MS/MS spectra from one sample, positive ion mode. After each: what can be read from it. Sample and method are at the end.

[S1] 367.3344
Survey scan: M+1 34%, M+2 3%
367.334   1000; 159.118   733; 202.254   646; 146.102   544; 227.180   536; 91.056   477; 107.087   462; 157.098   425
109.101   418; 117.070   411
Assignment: Tentative composition C27H43+. This scan alone may not settle the call. Much of the strong signal is not assigned to this ion. tR 11.5 min. Collision energy 15.

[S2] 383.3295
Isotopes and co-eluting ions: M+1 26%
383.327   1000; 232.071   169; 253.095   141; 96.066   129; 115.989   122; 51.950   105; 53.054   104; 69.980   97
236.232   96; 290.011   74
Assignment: The ion is C27H43O+. This scan alone may not settle the call. tR 11.4 min. Collision energy 15.

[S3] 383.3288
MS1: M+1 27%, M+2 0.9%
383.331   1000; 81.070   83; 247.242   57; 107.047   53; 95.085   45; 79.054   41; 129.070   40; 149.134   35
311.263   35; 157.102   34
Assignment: Tentative composition C27H43O+. tR 11.3 min. Collision energy 15.
Fragment ions: 383.331 C27H43O+ precursor; 247.242 C18H31+; 149.134 C11H17+; 129.070 C10H9+; 107.047 C7H7O+; 95.085 C7H11+; 81.070 C6H9+; 79.054 C6H7+

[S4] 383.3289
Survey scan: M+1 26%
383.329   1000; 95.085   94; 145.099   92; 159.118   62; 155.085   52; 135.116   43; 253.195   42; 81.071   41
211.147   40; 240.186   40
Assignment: Tentative composition C27H43O+. Class: Steroids and steroid derivatives. tR 11.4 min. Collision energy 15.
Fragment ions: 383.329 C27H43O+ precursor; 253.195 C19H25+; 211.147 C16H19+; 159.118 C12H15+; 155.085 C12H11+; 145.099 C11H13+; 135.116 C10H15+; 95.085 C7H11+; 81.071 C6H9+
Chance of each structure: 7alpha,25-dihydroxycholesterol, CC(CCCC(C)(C)O)C1CCC2C3C(O)C=C4CC(O)CCC4(C)C3CCC12C as [M+H-2H2O]+, p=0.06; (22R,7alpha)-dihydroxycholesterol, CC(C)CCC(O)C(C)C1CCC2C3C(O)C=C4CC(O)CCC4(C)C3CCC12C as [M+H-2H2O]+, p=0.04; 4beta,7alpha-dihydroxycholesterol, CC(C)CCCC(C)C1CCC2C3C(O)C=C4C(O)C(O)CCC4(C)C3CCC12C as [M+H-2H2O]+, p=0.04; alfacalcidol, C=C1C(=CC=C2CCCC3(C)C2CCC3C(C)CCCC(C)C)CC(O)CC1O as [M+H-H2O]+, p=0.04; none of these, p=0.82

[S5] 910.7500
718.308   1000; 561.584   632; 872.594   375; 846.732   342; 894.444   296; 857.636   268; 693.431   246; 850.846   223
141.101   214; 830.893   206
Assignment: Mass differences fit CH2O2 + H2O to 846.732. The spectrum may be mixed. tR 11.3 min. Collision energy 15.

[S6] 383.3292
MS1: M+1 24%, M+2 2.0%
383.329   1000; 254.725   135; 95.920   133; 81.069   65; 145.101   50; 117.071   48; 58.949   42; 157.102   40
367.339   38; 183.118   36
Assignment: Tentative composition C27H43O+. This scan alone may not settle the call. tR 11.6 min. Collision energy 15.

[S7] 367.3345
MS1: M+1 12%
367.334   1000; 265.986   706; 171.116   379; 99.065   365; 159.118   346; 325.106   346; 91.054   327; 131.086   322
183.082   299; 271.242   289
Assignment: Tentative composition C27H43+. This scan alone may not settle the call. Much of the strong signal is not assigned to this ion. tR 11.4 min. Collision energy 15.

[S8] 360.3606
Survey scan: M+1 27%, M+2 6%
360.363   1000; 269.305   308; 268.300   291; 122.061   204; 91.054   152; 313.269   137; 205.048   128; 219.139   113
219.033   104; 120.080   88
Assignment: [M]+ of C25H46N; a weak lead is Cetalkonium, CCCCCCCCCCCCCCCC[N+](C)(C)Cc1ccccc1 or something close to it. tR 11.3 min. Collision energy 15.

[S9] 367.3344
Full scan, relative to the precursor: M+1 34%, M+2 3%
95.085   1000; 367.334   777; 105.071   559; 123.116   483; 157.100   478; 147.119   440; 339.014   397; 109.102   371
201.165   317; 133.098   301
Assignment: Tentative composition C27H43+. tR 11.5 min. Collision energy 15.
Fragment ions: 367.334 C27H43+ precursor; 201.165 C15H21+; 157.100 C12H13+; 123.116 C9H15+; 109.102 C8H13+; 105.071 C8H9+; 95.085 C7H11+

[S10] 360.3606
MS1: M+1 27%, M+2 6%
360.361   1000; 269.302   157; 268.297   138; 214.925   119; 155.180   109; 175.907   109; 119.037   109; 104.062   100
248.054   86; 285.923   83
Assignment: Tentative composition C25H46N+. This scan alone may not settle the call. tR 11.3 min. Collision energy 15.

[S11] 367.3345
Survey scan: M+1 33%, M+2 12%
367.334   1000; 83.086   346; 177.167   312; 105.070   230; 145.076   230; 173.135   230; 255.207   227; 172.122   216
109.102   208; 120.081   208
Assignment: Small ions: 109.102 C8H13+, 83.086 C6H11+. tR 11.3 min. Collision energy 15.

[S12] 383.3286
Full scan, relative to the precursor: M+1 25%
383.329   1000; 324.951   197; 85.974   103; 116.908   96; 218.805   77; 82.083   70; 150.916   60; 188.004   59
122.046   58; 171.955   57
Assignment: Tentative composition C27H43O+. This scan alone may not settle the call. tR 11.5 min. Collision energy 15.

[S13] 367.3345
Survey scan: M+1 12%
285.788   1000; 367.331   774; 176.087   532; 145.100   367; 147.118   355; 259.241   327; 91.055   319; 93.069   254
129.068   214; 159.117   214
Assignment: Tentative composition C27H43+. This scan alone may not settle the call. tR 11.4 min. Collision energy 15.

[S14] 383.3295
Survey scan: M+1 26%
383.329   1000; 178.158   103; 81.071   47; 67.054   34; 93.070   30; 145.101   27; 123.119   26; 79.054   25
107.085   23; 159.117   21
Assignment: The ion is C27H43O+. This scan alone may not settle the call. tR 11.4 min. Collision energy 15.

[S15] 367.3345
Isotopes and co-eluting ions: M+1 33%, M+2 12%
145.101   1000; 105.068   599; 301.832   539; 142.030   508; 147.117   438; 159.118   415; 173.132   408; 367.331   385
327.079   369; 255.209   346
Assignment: Tentative composition C27H43+. This scan alone may not settle the call. Much of the strong signal is not assigned to this ion. tR 11.4 min. Collision energy 15.

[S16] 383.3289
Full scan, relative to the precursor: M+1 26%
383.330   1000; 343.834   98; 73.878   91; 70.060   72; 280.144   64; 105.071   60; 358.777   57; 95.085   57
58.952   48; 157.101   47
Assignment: Tentative composition C27H43O+. This scan alone may not settle the call. tR 11.4 min. Collision energy 15.

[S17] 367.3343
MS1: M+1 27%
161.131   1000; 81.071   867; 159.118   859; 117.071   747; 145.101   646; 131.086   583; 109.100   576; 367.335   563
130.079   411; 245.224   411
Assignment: Small ions: 81.071 C6H9+. tR 11.6 min. Collision energy 15.

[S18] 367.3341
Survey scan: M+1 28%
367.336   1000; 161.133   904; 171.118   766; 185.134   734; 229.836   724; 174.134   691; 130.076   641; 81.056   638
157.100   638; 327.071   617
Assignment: Tentative composition C27H43+. This scan alone may not settle the call. Much of the strong signal is not assigned to this ion. tR 11.4 min. Collision energy 15.

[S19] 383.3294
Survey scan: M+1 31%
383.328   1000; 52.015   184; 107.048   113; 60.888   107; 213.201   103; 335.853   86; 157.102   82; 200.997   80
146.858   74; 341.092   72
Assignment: The ion is C27H43O+. This scan alone may not settle the call. tR 11.3 min. Collision energy 15.

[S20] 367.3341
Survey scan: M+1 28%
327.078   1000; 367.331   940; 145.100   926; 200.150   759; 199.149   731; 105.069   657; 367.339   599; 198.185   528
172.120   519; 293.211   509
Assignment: Tentative composition C27H43+. This scan alone may not settle the call. Much of the strong signal is not assigned to this ion. tR 11.5 min. Collision energy 15.

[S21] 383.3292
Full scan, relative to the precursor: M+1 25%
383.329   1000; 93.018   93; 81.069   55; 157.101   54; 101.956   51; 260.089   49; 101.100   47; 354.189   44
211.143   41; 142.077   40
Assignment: Tentative composition C27H43O+. This scan alone may not settle the call. tR 11.5 min. Collision energy 15.

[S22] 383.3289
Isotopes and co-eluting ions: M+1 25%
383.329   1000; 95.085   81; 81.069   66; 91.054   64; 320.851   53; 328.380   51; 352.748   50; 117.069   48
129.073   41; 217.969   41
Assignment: Tentative composition C27H43O+. tR 11.6 min. Collision energy 15.

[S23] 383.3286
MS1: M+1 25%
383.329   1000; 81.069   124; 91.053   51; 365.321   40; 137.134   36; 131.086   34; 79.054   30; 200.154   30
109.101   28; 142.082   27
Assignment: Tentative composition C27H43O+. This scan alone may not settle the call. tR 11.5 min. Collision energy 15.
Fragment ions: 383.329 C27H43O+ precursor; 365.321 C27H41+ (H2O lost); 131.086 C10H11+; 109.101 C8H13+; 91.053 C7H7+; 81.069 C6H9+; 79.054 C6H7+

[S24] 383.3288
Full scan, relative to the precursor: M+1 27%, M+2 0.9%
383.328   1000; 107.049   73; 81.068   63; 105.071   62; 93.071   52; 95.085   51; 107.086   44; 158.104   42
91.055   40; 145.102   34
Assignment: Tentative composition C27H43O+. Class: Steroids and steroid derivatives. tR 11.3 min. Collision energy 15.
Fragment ions: 383.328 C27H43O+ precursor; 145.102 C11H13+; 107.086 C8H11+; 107.049 C7H7O+; 95.085 C7H11+; 93.071 C7H9+; 91.055 C7H7+; 81.068 C6H9+
Chance of each structure: alfacalcidol, C=C1C(=CC=C2CCCC3(C)C2CCC3C(C)CCCC(C)C)CC(O)CC1O as [M+H-H2O]+, p=0.06; CC(C)CCCC(C)C1CCC2C3=CC=C4CC(O)C=CC4(C)C3CCC21C as [M+H]+, p=0.04; 7alpha,25-dihydroxycholesterol, CC(CCCC(C)(C)O)C1CCC2C3C(O)C=C4CC(O)CCC4(C)C3CCC12C as [M+H-2H2O]+, p=0.03; none of these, p=0.87

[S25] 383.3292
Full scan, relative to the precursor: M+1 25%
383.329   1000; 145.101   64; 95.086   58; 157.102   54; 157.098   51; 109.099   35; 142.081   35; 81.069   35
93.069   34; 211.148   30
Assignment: Tentative composition C27H43O+. Class: Steroids and steroid derivatives. tR 11.5 min. Collision energy 15.
Fragment ions: 383.329 C27H43O+ precursor; 211.148 C16H19+; 157.102 C12H13+; 145.101 C11H13+; 109.099 C8H13+; 95.086 C7H11+; 93.069 C7H9+; 81.069 C6H9+
Chance of each structure: 7alpha,25-dihydroxycholesterol, CC(CCCC(C)(C)O)C1CCC2C3C(O)C=C4CC(O)CCC4(C)C3CCC12C as [M+H-2H2O]+, p=0.06; alfacalcidol, C=C1C(=CC=C2CCCC3(C)C2CCC3C(C)CCCC(C)C)CC(O)CC1O as [M+H-H2O]+, p=0.04; cholest-5-ene-3beta,7alpha,26-triol, CC(CO)CCCC(C)C1CCC2C3C(O)C=C4CC(O)CCC4(C)C3CCC12C as [M+H-2H2O]+, p=0.03; none of these, p=0.87

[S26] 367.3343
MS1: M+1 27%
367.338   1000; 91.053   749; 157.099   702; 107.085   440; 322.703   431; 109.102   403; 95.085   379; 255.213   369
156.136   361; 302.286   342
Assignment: Tentative composition C27H43+. This scan alone may not settle the call. tR 11.6 min. Collision energy 15.

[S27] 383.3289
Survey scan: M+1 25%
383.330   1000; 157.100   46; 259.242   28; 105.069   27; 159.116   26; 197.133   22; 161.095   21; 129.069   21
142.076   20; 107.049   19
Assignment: Tentative composition C27H43O+. Class: Steroids and steroid derivatives. tR 11.6 min. Collision energy 15.
Fragment ions: 383.330 C27H43O+ precursor; 259.242 C19H31+; 197.133 C15H17+; 161.095 C11H13O+; 159.116 C12H15+; 157.100 C12H13+; 129.069 C10H9+; 107.049 C7H7O+; 105.069 C8H9+

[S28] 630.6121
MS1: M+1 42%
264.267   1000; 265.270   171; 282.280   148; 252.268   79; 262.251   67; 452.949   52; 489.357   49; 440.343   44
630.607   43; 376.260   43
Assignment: Tentatively the lipid Cer 42:2;O2 (C42H81NO3, [M+H-H2O]+). This scan alone may not settle the call. tR 11.6 min. Collision energy 15.
Fragment ions: 282.280 C18H36NO+; 264.267 C18H34N+; 262.251 C18H32N+; 252.268 C17H34N+

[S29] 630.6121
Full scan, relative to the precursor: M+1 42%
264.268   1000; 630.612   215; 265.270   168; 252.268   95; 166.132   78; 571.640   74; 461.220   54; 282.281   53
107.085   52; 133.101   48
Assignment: Likely the lipid Cer 42:2;O2 (C42H81NO3, [M+H-H2O]+). tR 11.6 min. Collision energy 15.
Fragment ions: 630.612 C42H80NO2+ precursor; 282.281 C18H36NO+; 264.268 C18H34N+; 252.268 C17H34N+; 133.101 C10H13+; 107.085 C8H11+

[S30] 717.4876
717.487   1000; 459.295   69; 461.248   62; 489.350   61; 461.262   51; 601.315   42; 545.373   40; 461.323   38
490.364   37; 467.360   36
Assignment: No confident match or formula. The spectrum may be mixed. tR 11.6 min. Collision energy 15.

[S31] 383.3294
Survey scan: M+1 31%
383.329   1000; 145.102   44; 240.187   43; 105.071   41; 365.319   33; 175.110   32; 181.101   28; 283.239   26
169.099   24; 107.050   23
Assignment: Tentative composition C27H43O+. tR 11.4 min. Collision energy 15.
Fragment ions: 383.329 C27H43O+ precursor; 365.319 C27H41+ (H2O lost); 283.239 C21H31+; 181.101 C14H13+; 175.110 C12H15O+; 169.099 C13H13+; 145.102 C11H13+; 107.050 C7H7O+; 105.071 C8H9+
Chance of each structure for C27H42O [M+H]+: 7-dehydrodesmosterol, CC(C)=CCCC(C)C1CCC2C3=CC=C4CC(O)CCC4(C)C3CCC21C, p=0.23; 5,7,22-Cholestatrien-3beta-ol, CC(C)CC=CC(C)C1CCC2C3=CC=C4CC(O)CCC4(C)C3CCC21C, p=0.05; Cholest-4,6-Dien-3-One, CC(C)CCCC(C)C1CCC2C3C=CC4=CC(=O)CCC4(C)C3CCC12C, p=0.04; none of these, p=0.68

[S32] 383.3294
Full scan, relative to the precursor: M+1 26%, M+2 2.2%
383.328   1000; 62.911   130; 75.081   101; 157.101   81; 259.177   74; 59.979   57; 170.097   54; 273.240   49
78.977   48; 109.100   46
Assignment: The ion is C27H43O+. This scan alone may not settle the call. tR 11.4 min. Collision energy 15.

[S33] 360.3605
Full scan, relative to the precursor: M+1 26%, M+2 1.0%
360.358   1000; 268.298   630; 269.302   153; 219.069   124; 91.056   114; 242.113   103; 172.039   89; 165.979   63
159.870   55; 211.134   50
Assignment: [M]+ of C25H46N; a weak lead is Cetalkonium, CCCCCCCCCCCCCCCC[N+](C)(C)Cc1ccccc1 or something close to it. tR 11.3 min. Collision energy 15.

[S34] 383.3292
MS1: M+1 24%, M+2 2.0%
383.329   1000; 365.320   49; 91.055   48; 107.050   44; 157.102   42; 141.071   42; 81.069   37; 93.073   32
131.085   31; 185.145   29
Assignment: Tentative composition C27H43O+. Class: Steroids and steroid derivatives. tR 11.6 min. Collision energy 15.
Fragment ions: 383.329 C27H43O+ precursor; 365.320 C27H41+ (H2O lost); 157.102 C12H13+; 131.085 C10H11+; 107.050 C7H7O+; 91.055 C7H7+; 81.069 C6H9+
Chance of each structure: cholest-5-ene-3beta,7alpha,26-triol, CC(CO)CCCC(C)C1CCC2C3C(O)C=C4CC(O)CCC4(C)C3CCC12C as [M+H-2H2O]+, p=0.09; CC(C)=CCCC(C)C1CC=C2C3=C(CCC21C)C1(C)CCC(O)CC1CC3 as [M+H]+, p=0.08; CC(CC1CCCC1)C1CC=C2C3=C(CCC21C)C1(C)CCC(O)CC1CC3 as [M+H]+, p=0.05; 3,5-cholestadien-7-one, CC(C)CCCC(C)C1CCC2C3C(=O)C=C4C=CCCC4(C)C3CCC12C as [M+H]+, p=0.04; none of these, p=0.74

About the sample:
Instrument: Waters SYNAPT G2-S
